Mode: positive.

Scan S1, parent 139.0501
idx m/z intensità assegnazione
1 93.045 1000 C5H5N2+
2 121.040 858 C6H5N2O+
3 137.046 516
4 119.035 339
5 110.036 314
6 139.050 123
7 95.061 121 C5H7N2+
8 94.049 92
9 122.042 70
10 66.035 40
11 120.034 35
12 92.024 31
13 82.040 31
14 97.040 28
15 93.011 25
16 111.034 25
17 120.016 24
18 122.024 23
Call: Likely Urocanic acid, O=C(O)C=Cc1cnc[nH]1 (C6H6N2O2, [M+H]+). Likely class: Azoles. (p = 0.83). Eluted at 0.3 min.
Candidates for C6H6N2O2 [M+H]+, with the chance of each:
Urocanic acid, O=C(O)C=Cc1cnc[nH]1 (0.83)
2-(1H-pyrimidin-6-ylidene)acetic acid, O=C(O)C=C1C=CN=CN1 (0.06)
something else (0.11)

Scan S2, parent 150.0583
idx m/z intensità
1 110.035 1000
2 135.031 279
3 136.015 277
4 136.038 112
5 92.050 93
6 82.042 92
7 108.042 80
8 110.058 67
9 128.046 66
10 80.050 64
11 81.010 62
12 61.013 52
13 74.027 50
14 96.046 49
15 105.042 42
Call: Tentative composition C5H12NO2S+. Much of the strong signal is not assigned to this ion. Eluted at 0.3 min.

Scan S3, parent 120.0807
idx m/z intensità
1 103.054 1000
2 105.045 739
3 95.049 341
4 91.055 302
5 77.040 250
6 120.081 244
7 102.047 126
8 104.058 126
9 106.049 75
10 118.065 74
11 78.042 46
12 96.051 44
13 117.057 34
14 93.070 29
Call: Composition C8H10N+; not identified further. Eluted at 0.5 min.

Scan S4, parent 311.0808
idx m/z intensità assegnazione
1 156.077 1000 C6H10N3O2+ (*Nc1cc(OC)nc(OC)n1)
2 156.011 347 C6H6NO2S+ (*S(=O)(=O)c1ccc(N)cc1)
3 108.044 326 C6H6NO+
4 92.050 178 C6H6N+ (*c1ccc(N)cc1)
5 311.081 169 C12H15N4O4S+ (precursor)
6 154.061 106 C6H8N3O2+ (*Nc1cc(OC)nc(OC)n1)
7 245.103 103 C12H13N4O2+
8 218.022 82 C6H8N3O4S+ (*S(=O)(=O)Nc1cc(OC)nc(OC)n1)
9 173.058 68
10 155.068 67
11 157.078 64
12 141.053 40
13 230.079 36
14 109.048 31
15 125.058 31
16 127.049 28
17 110.061 24
18 157.014 23
Call: Likely Sulfadimethoxine, COc1cc(NS(=O)(=O)c2ccc(N)cc2)nc(OC)n1 (C12H14N4O4S, [M+H]+). Likely class: Benzene and substituted derivatives. (p = 0.79). Eluted at 4.4 min.
Candidates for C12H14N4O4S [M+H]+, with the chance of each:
Sulfadimethoxine, COc1cc(NS(=O)(=O)c2ccc(N)cc2)nc(OC)n1 (0.79)
sulphamoprine, COc1cc(OC)nc(NS(=O)(=O)c2ccc(N)cc2)n1 (0.09)
Sulfadoxine, COc1ncnc(NS(=O)(=O)c2ccc(N)cc2)c1OC (0.05)
something else (0.07)

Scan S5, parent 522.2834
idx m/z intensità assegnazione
1 337.275 1000 C21H37O3+
2 338.278 258
3 184.075 124 C12H10NO+
4 95.086 79 C7H11+
5 173.022 73
6 81.071 53 C6H9+
7 350.271 47 C21H36NO3+
8 263.237 47 C18H31O+
9 109.102 44 C8H13+
10 135.117 39
11 163.147 38
12 133.101 34
13 339.282 32
14 107.087 32
15 123.117 31
16 147.116 30
17 175.150 29
18 161.133 25
Call: Tentatively the lipid LPS 18:2 (C24H44NO9P, [M+H]+). (p = 0.57). Eluted at 6.6 min.

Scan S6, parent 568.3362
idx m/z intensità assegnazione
1 184.073 1000 C5H15NO4P+
2 104.107 334 C5H14NO+
3 568.341 286 C30H51NO7P+ (precursor)
4 507.247 278
5 508.252 78
6 124.999 73 C2H6O4P+
7 185.077 60
8 550.328 60 C30H49NO6P+
9 566.319 57
10 146.981 46
11 208.000 37
12 86.099 34
13 258.108 24
14 385.270 22
15 105.112 21
Call: Probably LPC 22:6, C30H50NO7P, as [M+H]+. (p = 0.81). Eluted at 6.8 min.

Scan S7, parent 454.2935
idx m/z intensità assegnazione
1 313.274 1000 C19H37O3+
2 314.281 202
3 282.280 147 C18H36NO+
4 315.281 55
Call: Probably LPE 16:0, C21H44NO7P, as [M+H]+. (p = 0.83). Eluted at 7.0 min.

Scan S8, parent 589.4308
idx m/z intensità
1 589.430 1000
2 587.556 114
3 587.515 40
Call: Tentative composition C30H62NaO9+. Another ion of the same compound would help confirm this. Eluted at 8.5 min.

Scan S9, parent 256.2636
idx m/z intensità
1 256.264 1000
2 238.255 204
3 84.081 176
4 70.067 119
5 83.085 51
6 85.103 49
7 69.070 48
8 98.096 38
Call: Likely formula C16H33NO ([M+H]+, ion C16H34NO+). Eluted at 9.3 min.

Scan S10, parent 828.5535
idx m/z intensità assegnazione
1 184.074 1000
2 645.486 352
3 828.554 316 C46H80NNaO8P+ (precursor)
4 769.481 224 C43H71NaO8P+
5 646.487 145
6 146.981 142 C2H5NaO4P+
7 770.481 122
8 623.503 64
9 185.075 44
10 771.493 32
11 624.510 26
12 647.494 20
Call: Tentative composition C46H80NNaO8P+. Likely class: Glycerophospholipids. (p = 0.89). Eluted at 9.8 min.

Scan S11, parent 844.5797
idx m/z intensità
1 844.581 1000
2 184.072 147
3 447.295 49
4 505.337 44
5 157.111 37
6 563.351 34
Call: Tentative composition C47H84NNaO8P+. Another ion of the same compound would help confirm this. Eluted at 10.6 min.

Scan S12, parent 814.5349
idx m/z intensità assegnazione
1 184.073 1000 C5H15NO4P+
2 814.534 344 C47H77NO8P+ (precursor)
3 185.075 84
4 207.995 39
5 631.560 29
6 264.267 25
7 673.510 24
8 591.343 21
Call: Tentative composition C47H77NO8P+. Likely class: Glycerophospholipids. A better scan would help confirm this. (p = 0.88). Eluted at 10.6 min.

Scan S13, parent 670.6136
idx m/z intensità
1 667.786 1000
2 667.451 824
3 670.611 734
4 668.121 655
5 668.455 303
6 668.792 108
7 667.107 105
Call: Composition C42H81NNaO3+; not identified further. Another ion of the same compound would help confirm this. Much of the strong signal is not assigned to this ion. Eluted at 11.8 min.

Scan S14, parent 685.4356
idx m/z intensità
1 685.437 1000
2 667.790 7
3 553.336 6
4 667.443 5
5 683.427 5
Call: Tentative composition C42H63NaO4P+. Another ion of the same compound would help confirm this. Eluted at 11.8 min.

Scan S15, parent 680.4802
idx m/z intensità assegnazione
1 551.329 1000 C34H48O4P+
2 495.266 931 C30H40O4P+
3 607.391 792 C38H56O4P+
4 663.454 757 C42H64O4P+
5 552.331 457
6 664.458 301
7 608.400 294 C38H57O4P+•
8 439.205 214 C26H32O4P+
9 496.272 211
10 609.397 94
11 440.213 79
12 497.270 79
13 498.275 55
Call: Likely Tris(2,4-di-tert-butylphenyl)phosphate, CC(C)(C)c1ccc(OP(=O)(Oc2ccc(C(C)(C)C)cc2C(C)(C)C)Oc2ccc(C(C)(C)C)cc2C(C)(C)C)c(C(C)(C)C)c1 (C42H63O4P, [M+NH4]+). (p = 0.80). Eluted at 11.8 min.
Candidates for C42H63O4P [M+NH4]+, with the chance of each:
Tris(2,4-di-tert-butylphenyl)phosphate, CC(C)(C)c1ccc(OP(=O)(Oc2ccc(C(C)(C)C)cc2C(C)(C)C)Oc2ccc(C(C)(C)C)cc2C(C)(C)C)c(C(C)(C)C)c1 (0.80)
something else (0.20)

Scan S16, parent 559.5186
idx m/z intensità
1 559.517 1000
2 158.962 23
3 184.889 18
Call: Composition C34H68N2NaO2+; not identified further. Another ion of the same compound would help confirm this. Eluted at 11.9 min.

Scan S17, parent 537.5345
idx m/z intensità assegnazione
1 282.279 1000 C18H36NO+
2 283.283 214
3 299.306 194 C18H39N2O+
4 281.295 150 C18H37N2+
5 300.308 72
6 537.537 30 C34H69N2O2+ (precursor)
7 203.051 26
8 284.280 22
Call: Tentatively N-[2-(hexadecanoylamino)ethyl]hexadecanamide, CCCCCCCCCCCCCCCC(=O)NCCNC(=O)CCCCCCCCCCCCCCC or a related isomer (C34H68N2O2, [M+H]+). Likely class: Fatty Acyls. (p = 0.68). Eluted at 11.9 min.
Candidates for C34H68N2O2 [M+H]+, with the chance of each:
N-[2-(hexadecanoylamino)ethyl]hexadecanamide, CCCCCCCCCCCCCCCC(=O)NCCNC(=O)CCCCCCCCCCCCCCC (0.68)
something else (0.32)

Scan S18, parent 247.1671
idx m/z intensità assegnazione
1 124.086 1000 C6H10N3+
2 148.085 227
3 107.059 107
4 165.113 98 C8H13N4+
5 125.089 66
6 149.089 53
Call: Tentative composition C12H19N6+. (p = 0.74). Eluted at 13.1 min.

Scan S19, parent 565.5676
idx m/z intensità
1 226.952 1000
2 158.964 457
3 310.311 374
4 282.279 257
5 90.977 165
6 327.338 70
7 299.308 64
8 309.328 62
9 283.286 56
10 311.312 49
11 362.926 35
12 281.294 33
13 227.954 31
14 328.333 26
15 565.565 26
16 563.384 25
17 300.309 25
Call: Tentative composition C36H73N2O2+. Much of the strong signal is not assigned to this ion. Eluted at 13.1 min.

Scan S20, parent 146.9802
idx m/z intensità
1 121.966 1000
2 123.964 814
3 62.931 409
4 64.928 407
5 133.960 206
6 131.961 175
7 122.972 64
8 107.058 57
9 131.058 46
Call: Likely inorganic or metal-containing ion. (p = 0.80). Eluted at 13.2 min.

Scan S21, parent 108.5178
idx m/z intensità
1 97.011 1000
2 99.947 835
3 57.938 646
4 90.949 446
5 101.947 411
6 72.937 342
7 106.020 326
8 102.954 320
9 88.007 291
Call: Likely inorganic or metal-containing ion. A better scan would help confirm this. (p = 0.78). Eluted at 13.2 min.

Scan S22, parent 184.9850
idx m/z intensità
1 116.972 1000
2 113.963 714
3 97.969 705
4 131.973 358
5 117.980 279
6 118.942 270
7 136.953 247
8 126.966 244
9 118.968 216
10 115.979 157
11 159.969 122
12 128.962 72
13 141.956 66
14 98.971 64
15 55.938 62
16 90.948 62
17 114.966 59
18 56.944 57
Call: Likely inorganic or metal-containing ion. A better scan would help confirm this. (p = 0.74). Eluted at 13.3 min.

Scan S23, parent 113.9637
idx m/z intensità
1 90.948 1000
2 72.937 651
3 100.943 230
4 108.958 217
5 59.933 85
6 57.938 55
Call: Likely inorganic or metal-containing ion. (p = 0.80). Eluted at 13.3 min.

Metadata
Source given for the study: food metagenome
Instrument: maXis
Study design: A large collection of diverse food and beverage samples analysed by untargeted LC-MS/MS under the Global FoodOmics protocol. The data are used to build a food chemical inventory and molecular family trees (Qemistree). There is no experimental intervention.
Material: fuzzy mice
Method: dilution 5x
Dataset: GFOP - subsets - Qemistree
Accession: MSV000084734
